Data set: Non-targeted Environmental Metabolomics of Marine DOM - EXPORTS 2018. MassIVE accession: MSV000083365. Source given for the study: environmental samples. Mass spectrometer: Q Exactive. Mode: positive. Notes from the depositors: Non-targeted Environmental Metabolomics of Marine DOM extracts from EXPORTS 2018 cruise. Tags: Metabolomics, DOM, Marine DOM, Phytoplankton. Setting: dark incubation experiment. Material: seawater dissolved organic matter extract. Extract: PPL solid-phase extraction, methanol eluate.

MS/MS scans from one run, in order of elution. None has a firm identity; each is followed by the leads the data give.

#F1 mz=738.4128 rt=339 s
541.2188 (3)
235.1190 (3)
223.8136 (3)
198.1850 (2)
161.0810 (11) = C7H13O4+
147.0653 (8) = C6H11O4+
133.0858 (13) = C6H13O3+
131.0700 (4) = C6H11O3+
120.1546 (3)
117.0907 (3)
117.0547 (100) = C5H9O3+
103.0753 (5) = C5H11O2+
103.0391 (59) = C4H7O3+
89.0598 (15) = C4H9O2+
87.0442 (20) = C4H7O2+
Annotation: [M+NH4]+ of C31H60O18; best candidate, uncertain: COC(=O)COCCOCCOCCOCCOCCOCCOCCOCCOCCOCCOCCOCCOCCOCC(=O)O. Likely class: Carboxylic acids and derivatives.
Chance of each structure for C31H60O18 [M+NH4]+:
- COC(=O)COCCOCCOCCOCCOCCOCCOCCOCCOCCOCCOCCOCCOCCOCC(=O)O (0.54)
- other (0.46)

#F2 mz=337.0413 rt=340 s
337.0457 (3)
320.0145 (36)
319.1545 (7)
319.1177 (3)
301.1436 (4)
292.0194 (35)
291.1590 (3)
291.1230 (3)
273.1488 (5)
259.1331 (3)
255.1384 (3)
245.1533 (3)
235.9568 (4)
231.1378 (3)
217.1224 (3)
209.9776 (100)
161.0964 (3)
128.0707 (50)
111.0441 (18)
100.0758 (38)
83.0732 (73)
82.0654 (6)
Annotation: Neutral losses: NH3 to 320.0145, CH3NO to 292.0194. Tentative formulas, best first: C15H14ClN2O3S+ 0.68; C8H15N2NaO9P+ 0.19. If right, neutral C15H13ClN2O3S, [M+H]+. Assuming C15H14ClN2O3S+: peaks explained: 320.0145 C15H11ClNO3S+, 292.0194 C14H11ClNO2S+, 209.9776 C9H5ClNOS+, 128.0707 C6H10NO2+, 111.0441 C6H7O2+, 100.0758 C5H10NO+, 82.0654 C5H8N+.

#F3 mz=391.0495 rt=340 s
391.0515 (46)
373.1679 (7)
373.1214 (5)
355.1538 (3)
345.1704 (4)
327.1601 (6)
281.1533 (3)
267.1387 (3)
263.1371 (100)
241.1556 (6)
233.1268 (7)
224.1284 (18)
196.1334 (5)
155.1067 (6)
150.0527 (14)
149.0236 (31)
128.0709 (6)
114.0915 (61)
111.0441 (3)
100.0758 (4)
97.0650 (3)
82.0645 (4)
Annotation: Fragments with one fitting formula: 155.1067 C9H15O2+, 128.0709 C6H10NO2+, 114.0915 C6H12NO+.

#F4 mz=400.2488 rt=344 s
400.2487 (100) = C24H34NO4+ precursor
365.1593 (1)
347.1492 (1)
319.1542 (1)
301.1432 (1)
270.2219 (4) = C19H28N+ loss of C5H6O4
215.1672 (39) = C15H21N+•
214.1593 (8) = C15H20N+ loss of C9H14O4
212.1437 (2) = C15H18N+ loss of C9H16O4
200.1435 (16) = C14H18N+
187.1356 (2)
186.1275 (1)
177.1125 (1)
161.0811 (1)
146.0964 (1)
144.0809 (2) = C10H10N+
133.0861 (2)
117.0547 (15) = C5H9O3+
103.0754 (1)
103.0391 (6) = C4H7O3+
89.0598 (3)
87.0442 (2) = C4H7O2+
Annotation: Best ion formula, uncertain: C24H34NO4+.

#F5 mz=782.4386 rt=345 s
423.4370 (4)
161.0809 (11) = C7H13O4+
147.0646 (6) = C6H11O4+
133.0862 (14) = C6H13O3+
117.0547 (100) = C5H9O3+
103.0391 (61) = C4H7O3+
89.0600 (14) = C4H9O2+
87.0441 (11) = C4H7O2+
Annotation: [M+NH4]+ of C33H64O19; best candidate, uncertain: COC(=O)COCCOCCOCCOCCOCCOCCOCCOCCOCCOCCOCCOCCOCCOCCOCC(=O)O. Likely class: Carboxylic acids and derivatives.
Chance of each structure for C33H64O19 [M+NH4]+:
- COC(=O)COCCOCCOCCOCCOCCOCCOCCOCCOCCOCCOCCOCCOCCOCCOCC(=O)O (0.66)
- other (0.34)

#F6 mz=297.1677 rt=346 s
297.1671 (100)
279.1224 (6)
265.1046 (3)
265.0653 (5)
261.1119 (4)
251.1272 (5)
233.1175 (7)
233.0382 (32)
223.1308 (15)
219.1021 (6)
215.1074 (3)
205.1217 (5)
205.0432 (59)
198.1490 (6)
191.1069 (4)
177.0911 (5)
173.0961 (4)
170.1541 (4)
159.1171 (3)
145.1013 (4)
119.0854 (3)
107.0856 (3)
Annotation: Likely formula C14H26O5 ([M+Na]+, ion C14H26NaO5+).

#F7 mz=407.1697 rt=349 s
407.1685 (100) = C21H27O8+ precursor
389.2001 (7)
389.1597 (18) = C21H25O7+ loss of H2O
371.1926 (7)
371.1458 (13)
361.1655 (11) = C20H25O6+ loss of CH2O2
347.1496 (7) = C19H23O6+ loss of C2H4O2
345.1689 (7)
343.1911 (6)
343.1544 (17) = C20H23O5+ loss of CH2O2 + H2O
329.1389 (8) = C19H21O5+ loss of C2H6O3
325.1802 (7)
325.1435 (8) = C20H21O4+ loss of CH6O4
301.1431 (9) = C18H21O4+ loss of C3H6O4
297.1489 (10) = C19H21O3+ loss of C2H6O5
283.1333 (9) = C18H19O3+ loss of C3H8O5
269.1541 (8) = C18H21O2+ loss of C3H6O6
255.1386 (8) = C17H19O2+ loss of C4H8O6
199.1122 (7) = C14H15O+
157.1012 (8) = C12H13+
145.1016 (6) = C11H13+
109.0649 (7) = C7H9O+
Annotation: Likely formula C21H26O8 ([M+H]+, ion C21H27O8+).

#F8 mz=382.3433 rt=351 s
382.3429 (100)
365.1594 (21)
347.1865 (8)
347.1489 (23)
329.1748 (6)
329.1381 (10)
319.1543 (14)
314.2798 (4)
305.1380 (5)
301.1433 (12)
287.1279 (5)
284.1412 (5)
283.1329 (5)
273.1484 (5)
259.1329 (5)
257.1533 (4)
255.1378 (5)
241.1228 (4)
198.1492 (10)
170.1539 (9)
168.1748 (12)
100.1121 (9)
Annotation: Neutral losses: C5H8 to 314.2798. Fragments with one fitting formula: 170.1539 C10H20NO+, 168.1748 C11H22N+, 100.1121 C6H14N+.

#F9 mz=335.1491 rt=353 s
335.1479 (100) = C18H23O6+ precursor
317.1750 (16)
317.1389 (33) = C18H21O5+ loss of H2O
303.1330 (16)
299.1647 (14)
299.1279 (15) = C18H19O4+ loss of 2 H2O
289.1442 (24) = C17H21O4+ loss of CH2O2
271.1690 (14)
271.1331 (24) = C17H19O3+ loss of CH2O2 + H2O
257.1270 (24)
243.1376 (22) = C16H19O2+ loss of C2H4O4
229.1213 (17)
225.1278 (11) = C16H17O+ loss of C2H6O5
201.1272 (10) = C14H17O+ loss of C4H6O5
187.1115 (10) = C13H15O+ loss of C5H8O5
171.1173 (12) = C13H15+ loss of C5H8O6
161.0962 (10) = C11H13O+ loss of C7H10O5
157.1016 (13) = C12H13+ loss of C6H10O6
146.0632 (26)
145.1011 (11) = C11H13+ loss of C7H10O6
145.0793 (10)
91.0543 (22) = C7H7+
Annotation: Likely formula C18H22O6 ([M+H]+, ion C18H23O6+).

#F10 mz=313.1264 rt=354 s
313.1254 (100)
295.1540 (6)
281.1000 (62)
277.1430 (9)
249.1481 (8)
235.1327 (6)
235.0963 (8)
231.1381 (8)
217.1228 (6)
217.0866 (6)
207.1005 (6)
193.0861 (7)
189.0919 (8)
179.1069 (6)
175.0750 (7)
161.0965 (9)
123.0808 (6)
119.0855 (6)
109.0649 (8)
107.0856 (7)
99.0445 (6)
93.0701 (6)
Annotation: Neutral losses: CH4O to 281.1000. Fragments with one fitting formula: 119.0855 C9H11+, 109.0649 C7H9O+, 107.0856 C8H11+, 99.0445 C5H7O2+, 93.0701 C7H9+. Tentative formulas, best first: C13H22NaO7+ 0.10; C19H21O2S+ 0.09.

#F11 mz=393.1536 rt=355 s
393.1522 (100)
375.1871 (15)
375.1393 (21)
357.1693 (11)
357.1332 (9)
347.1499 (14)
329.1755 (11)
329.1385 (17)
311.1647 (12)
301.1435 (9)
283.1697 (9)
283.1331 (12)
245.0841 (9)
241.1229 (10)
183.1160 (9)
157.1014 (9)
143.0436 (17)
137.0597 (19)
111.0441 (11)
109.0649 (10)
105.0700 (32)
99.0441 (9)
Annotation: Neutral losses: 2 H2O to 357.1332, CH2O2 + H2O to 329.1385. Fragments with one fitting formula: 157.1014 C12H13+, 111.0441 C6H7O2+, 109.0649 C7H9O+, 105.0700 C8H9+, 99.0441 C5H7O2+.

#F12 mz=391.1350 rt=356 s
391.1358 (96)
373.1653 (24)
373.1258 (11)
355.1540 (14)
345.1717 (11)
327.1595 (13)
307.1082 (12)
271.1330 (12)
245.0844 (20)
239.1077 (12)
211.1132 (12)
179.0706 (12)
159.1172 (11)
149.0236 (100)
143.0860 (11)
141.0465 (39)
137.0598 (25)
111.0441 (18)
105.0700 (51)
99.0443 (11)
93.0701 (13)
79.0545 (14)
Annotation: Fragments with one fitting formula: 159.1172 C12H15+, 143.0860 C11H11+, 137.0598 C8H9O2+, 111.0441 C6H7O2+, 105.0700 C8H9+, 99.0443 C5H7O2+, 93.0701 C7H9+, 79.0545 C6H7+.

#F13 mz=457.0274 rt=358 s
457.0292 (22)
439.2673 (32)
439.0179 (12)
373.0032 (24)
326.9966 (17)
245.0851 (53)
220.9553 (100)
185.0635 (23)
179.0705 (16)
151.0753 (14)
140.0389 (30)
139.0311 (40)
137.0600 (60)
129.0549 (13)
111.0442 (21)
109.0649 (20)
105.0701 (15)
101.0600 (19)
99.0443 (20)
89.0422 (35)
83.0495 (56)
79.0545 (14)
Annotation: Neutral losses: H2O to 439.0179. Fragments with one fitting formula: 137.0600 C8H9O2+, 129.0549 C6H9O3+, 111.0442 C6H7O2+, 109.0649 C7H9O+, 105.0701 C8H9+, 101.0600 C5H9O2+, 99.0443 C5H7O2+, 83.0495 C5H7O+, 79.0545 C6H7+.

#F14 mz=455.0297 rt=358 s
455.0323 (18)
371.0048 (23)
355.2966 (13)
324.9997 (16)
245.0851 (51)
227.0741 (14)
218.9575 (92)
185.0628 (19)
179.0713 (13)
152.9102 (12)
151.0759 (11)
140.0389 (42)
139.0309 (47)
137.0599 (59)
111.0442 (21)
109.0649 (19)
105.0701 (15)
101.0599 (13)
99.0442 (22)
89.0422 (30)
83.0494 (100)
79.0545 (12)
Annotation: Fragments with one fitting formula: 151.0759 C9H11O2+, 137.0599 C8H9O2+, 111.0442 C6H7O2+, 109.0649 C7H9O+, 105.0701 C8H9+, 101.0599 C5H9O2+, 99.0442 C5H7O2+, 83.0494 C5H7O+, 79.0545 C6H7+.

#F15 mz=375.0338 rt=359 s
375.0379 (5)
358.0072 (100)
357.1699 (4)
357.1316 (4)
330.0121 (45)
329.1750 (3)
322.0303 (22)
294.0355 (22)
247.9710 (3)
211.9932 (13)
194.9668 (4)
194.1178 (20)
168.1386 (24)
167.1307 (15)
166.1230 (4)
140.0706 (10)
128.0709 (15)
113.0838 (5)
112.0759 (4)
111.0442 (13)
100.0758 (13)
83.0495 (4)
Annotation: Neutral losses: NH3 to 358.0072, CH3NO to 330.0121. Tentative formulas, best first: C11H12N4O9P+ 0.72; C15H17Cl2N2O3S+ 0.20. If right, neutral C11H11N4O9P, [M+H]+. Assuming C11H12N4O9P+: main product ions: 358.0072 C11H9N3O9P+, 330.0121 C10H9N3O8P+, 140.0706 C7H10NO2+, 111.0442 C6H7O2+, 83.0495 C5H7O+.

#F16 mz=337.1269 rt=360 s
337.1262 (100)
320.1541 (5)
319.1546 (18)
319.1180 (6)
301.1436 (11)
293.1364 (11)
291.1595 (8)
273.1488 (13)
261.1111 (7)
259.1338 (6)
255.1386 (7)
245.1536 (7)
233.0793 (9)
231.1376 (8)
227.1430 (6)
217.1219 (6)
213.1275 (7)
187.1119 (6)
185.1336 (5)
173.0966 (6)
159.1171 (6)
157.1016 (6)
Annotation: Likely calcium adduct ion: CaC15H25N2O2S+.

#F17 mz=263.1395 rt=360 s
245.1543 (9)
245.1187 (12)
245.0776 (6)
235.1466 (14)
217.1219 (20)
203.1064 (14) = C13H15O2+ loss of CH4N2O
203.0686 (7)
199.1117 (8)
189.0910 (6) = C12H13O2+ loss of C2H6N2O
175.1120 (10) = C12H15O+ loss of C2H4N2O2
175.0751 (7) = C11H11O2+ loss of C3H8N2O
171.1171 (8) = C13H15+ loss of CH4N2O3
161.0962 (7) = C11H13O+ loss of C3H6N2O2
159.1165 (6) = C12H15+ loss of C2H4N2O3
159.0805 (6) = C11H11O+ loss of C3H8N2O2
157.1016 (10) = C12H13+ loss of C2H6N2O3
152.0706 (13) = C8H10NO2+ loss of C6H9NO
147.0802 (6) = C10H11O+ loss of C4H8N2O2
143.0858 (6) = C11H11+ loss of C3H8N2O3
124.0759 (100) = C7H10NO+ loss of C7H9NO2
119.0855 (6) = C9H11+ loss of C5H8N2O3
96.0809 (24) = C6H10N+ loss of C8H9NO3
Annotation: Best ion formula, uncertain: C14H19N2O3+.

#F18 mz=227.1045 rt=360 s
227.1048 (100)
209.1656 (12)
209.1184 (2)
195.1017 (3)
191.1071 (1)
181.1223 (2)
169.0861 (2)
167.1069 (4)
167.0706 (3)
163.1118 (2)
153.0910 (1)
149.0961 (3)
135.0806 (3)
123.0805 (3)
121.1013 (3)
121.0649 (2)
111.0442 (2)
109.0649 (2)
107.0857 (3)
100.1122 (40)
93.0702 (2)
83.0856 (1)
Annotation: Ion formula C13H16NaO2+; adduct and structure open. Another ion of the same compound would help confirm this.

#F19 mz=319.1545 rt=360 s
319.1541 (100) = C18H23O5+ precursor
301.9002 (37)
301.1443 (34) = C18H21O4+ loss of H2O
283.1332 (16) = C18H19O3+ loss of 2 H2O
273.1491 (26) = C17H21O3+ loss of CH2O2
259.1328 (18) = C16H19O3+ loss of C2H4O2
255.1385 (24) = C17H19O2+ loss of CH2O2 + H2O
241.1228 (26) = C16H17O2+ loss of C2H6O3
231.1373 (12) = C15H19O2+ loss of C3H4O3
217.1227 (13) = C14H17O2+ loss of C4H6O3
217.0863 (15) = C13H13O3+ loss of C5H10O2
213.1279 (27) = C15H17O+ loss of C3H6O4
199.1118 (14) = C14H15O+ loss of C4H8O4
193.0862 (15) = C11H13O3+ loss of C7H10O2
192.1260 (52)
185.1325 (12) = C14H17+ loss of C4H6O5
175.0759 (21) = C11H11O2+ loss of C7H12O3
171.1170 (16) = C13H15+ loss of C5H8O5
159.0806 (12) = C11H11O+ loss of C7H12O4
147.0806 (15) = C10H11O+ loss of C8H12O4
109.0650 (12) = C7H9O+
83.0495 (15) = C5H7O+
Annotation: Ion formula C18H23O5+; adduct and structure open.

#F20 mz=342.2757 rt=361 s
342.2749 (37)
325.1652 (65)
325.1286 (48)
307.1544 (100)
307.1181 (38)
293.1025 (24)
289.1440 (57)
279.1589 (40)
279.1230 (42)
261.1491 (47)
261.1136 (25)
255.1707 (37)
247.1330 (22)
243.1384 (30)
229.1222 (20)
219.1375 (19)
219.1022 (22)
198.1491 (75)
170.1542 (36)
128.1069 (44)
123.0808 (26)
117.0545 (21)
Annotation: Ion formula C18H36N3O3+; adduct and structure open. A better scan would help confirm this. Much of the strong signal is not assigned to this ion.

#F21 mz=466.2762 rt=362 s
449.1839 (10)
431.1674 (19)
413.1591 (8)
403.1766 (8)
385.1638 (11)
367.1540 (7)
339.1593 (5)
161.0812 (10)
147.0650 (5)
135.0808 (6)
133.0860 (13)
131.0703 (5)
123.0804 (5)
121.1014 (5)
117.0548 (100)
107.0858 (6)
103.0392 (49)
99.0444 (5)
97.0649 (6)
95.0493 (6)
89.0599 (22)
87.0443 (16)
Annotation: Fragments with one fitting formula: 161.0812 C7H13O4+, 135.0808 C9H11O+, 133.0860 C6H13O3+, 131.0703 C6H11O3+, 121.1014 C9H13+, 117.0548 C5H9O3+, 107.0858 C8H11+, 103.0392 C4H7O3+, 99.0444 C5H7O2+, 97.0649 C6H9O+, 95.0493 C6H7O+, 89.0599 C4H9O2+, 87.0443 C4H7O2+.

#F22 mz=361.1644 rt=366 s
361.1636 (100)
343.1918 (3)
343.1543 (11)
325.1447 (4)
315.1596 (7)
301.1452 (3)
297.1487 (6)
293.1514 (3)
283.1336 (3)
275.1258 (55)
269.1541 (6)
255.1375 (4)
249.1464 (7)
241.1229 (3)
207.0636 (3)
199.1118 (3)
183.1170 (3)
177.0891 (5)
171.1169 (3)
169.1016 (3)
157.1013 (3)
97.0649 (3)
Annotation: Ion formula C20H25O6+; adduct and structure open. A better scan would help confirm this.
